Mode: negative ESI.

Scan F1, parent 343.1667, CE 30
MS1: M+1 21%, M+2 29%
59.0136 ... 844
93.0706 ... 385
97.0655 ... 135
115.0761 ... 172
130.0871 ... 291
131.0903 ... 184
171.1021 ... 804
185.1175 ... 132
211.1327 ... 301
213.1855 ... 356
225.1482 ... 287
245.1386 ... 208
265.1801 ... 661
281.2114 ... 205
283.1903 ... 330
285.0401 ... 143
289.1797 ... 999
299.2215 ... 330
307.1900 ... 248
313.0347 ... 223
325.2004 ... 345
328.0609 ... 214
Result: Precursor loses HCl to 307.1900. Peaks explained: 289.1797 C18H25O3-, 265.1801 C16H25O3-, 171.1021 C9H15O3-, 59.0136 C2H3O2-. Ion formula probably C18H28ClO4-. Observed at 242 s.

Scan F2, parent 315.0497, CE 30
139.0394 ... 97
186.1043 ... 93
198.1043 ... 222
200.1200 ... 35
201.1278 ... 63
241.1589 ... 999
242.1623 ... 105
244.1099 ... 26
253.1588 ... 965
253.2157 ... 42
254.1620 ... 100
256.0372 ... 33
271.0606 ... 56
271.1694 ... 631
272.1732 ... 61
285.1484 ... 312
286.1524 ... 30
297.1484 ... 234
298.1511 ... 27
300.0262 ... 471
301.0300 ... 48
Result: Ion formula C16H11O7-; adduct and structure open. The spectrum may be mixed. Observed at 240 s.

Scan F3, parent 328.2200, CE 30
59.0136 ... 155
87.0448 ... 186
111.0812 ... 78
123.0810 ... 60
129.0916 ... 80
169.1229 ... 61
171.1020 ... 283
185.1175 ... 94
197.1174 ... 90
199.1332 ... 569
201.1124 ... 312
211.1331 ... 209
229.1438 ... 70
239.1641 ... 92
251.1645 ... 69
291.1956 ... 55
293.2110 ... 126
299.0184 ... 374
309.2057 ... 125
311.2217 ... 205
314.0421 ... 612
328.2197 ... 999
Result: Ion C18H31O5-, likely [M-H]- of C18H32O5; structure open. What was isolated is the M+1 isotope of that ion. Observed at 240 s.

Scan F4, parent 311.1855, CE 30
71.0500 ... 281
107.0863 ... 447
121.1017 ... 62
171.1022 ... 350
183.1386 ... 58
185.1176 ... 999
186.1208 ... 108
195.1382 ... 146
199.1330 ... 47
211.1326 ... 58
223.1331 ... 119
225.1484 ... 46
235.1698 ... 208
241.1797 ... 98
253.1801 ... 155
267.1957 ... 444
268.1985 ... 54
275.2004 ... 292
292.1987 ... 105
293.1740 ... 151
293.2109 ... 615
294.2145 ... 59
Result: Precursor loses CO2 to 267.1957. Main product ions: 267.1957 C16H27O3-, 185.1176 C10H17O3-, 171.1022 C9H15O3-, 107.0863 C8H11-. Ion formula probably C17H27O5-. The spectrum may be mixed. Observed at 242 s.

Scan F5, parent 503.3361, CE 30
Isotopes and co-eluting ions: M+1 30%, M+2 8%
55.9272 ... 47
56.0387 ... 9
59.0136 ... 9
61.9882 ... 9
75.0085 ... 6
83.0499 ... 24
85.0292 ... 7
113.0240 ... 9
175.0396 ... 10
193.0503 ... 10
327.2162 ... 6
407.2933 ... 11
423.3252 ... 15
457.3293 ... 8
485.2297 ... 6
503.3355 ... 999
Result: Ion formula C30H47O6-; adduct and structure open. Class: Prenol lipids. Observed at 240 s.

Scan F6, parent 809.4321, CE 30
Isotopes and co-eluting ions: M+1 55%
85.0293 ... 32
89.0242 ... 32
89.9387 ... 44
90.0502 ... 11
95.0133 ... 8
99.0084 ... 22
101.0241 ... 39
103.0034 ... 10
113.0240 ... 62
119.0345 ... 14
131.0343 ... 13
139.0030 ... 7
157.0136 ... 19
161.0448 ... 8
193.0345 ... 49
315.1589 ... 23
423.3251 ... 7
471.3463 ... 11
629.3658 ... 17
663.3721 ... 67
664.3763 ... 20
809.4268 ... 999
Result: Ion C42H65O15-, likely [M-H]- of C42H66O15; structure open. Observed at 242 s.
Candidates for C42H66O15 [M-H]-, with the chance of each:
  Azukisaponin III, CC1(C(=O)O)CCC2(C)CCC3(C)C(=CCC4C5(C)CCC(OC6OC(C(=O)O)C(O)C(O)C6OC6OC(CO)C(O)C(O)C6O)C(C)(CO)C5CCC43C)C2C1 (0.08)
  Spinasaponin B, CC1(C)CCC2(C(=O)O)CCC3(C)C(=CCC4C5(C)CCC(OC6OC(C(=O)O)C(O)C(OC7OC(CO)C(O)C(O)C7O)C6O)C(C)(CO)C5CCC43C)C2C1 (0.05)
  CC1(C)CCC2(C(=O)O)CCC3(C)C(=CCC4C5(C)CCC(OC6OC(C(=O)O)C(O)C(O)C6OC6OC(CO)C(O)C(O)C6O)C(C)(CO)C5CCC43C)C2C1 (0.04)
  not listed (0.83)

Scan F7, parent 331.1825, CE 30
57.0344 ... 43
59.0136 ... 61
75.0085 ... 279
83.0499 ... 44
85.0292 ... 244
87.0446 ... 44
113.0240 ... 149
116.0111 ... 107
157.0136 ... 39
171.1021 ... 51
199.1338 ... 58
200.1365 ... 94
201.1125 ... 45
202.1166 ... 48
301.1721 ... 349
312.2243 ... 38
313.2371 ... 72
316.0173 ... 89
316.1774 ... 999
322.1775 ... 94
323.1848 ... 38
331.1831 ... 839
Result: Likely multiply charged ion. This ion alone may not settle the call. The spectrum may be mixed. Observed at 241 s.

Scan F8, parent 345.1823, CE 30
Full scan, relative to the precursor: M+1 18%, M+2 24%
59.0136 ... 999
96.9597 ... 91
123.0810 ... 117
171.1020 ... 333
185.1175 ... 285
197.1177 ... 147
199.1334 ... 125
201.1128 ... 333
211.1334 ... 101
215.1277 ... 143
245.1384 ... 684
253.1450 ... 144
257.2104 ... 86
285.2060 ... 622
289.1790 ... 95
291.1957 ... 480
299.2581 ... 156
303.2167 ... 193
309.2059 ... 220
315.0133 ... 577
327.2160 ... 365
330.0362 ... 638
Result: Precursor loses HCl to 309.2059. Ion C18H30ClO4-, likely [M+Cl]- of C18H30O4; structure open. This scan alone may not settle the call. Observed at 240 s.

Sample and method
Species: Medicago sativa (alfalfa silage)
Mass spectrometer: Thermo Orbitrap Exploris 120
Sample: method: negative mode; treatment: Lactiplantibacillus plantarum BX62 inoculation; material: alfalfa silage; chromatography: Reversed phase; Phenomenex Kinetex HILIC (50 x 2.1 mm, 2.6 μm); sample source: BX62 Silage; factor: BX62 inoculation
Data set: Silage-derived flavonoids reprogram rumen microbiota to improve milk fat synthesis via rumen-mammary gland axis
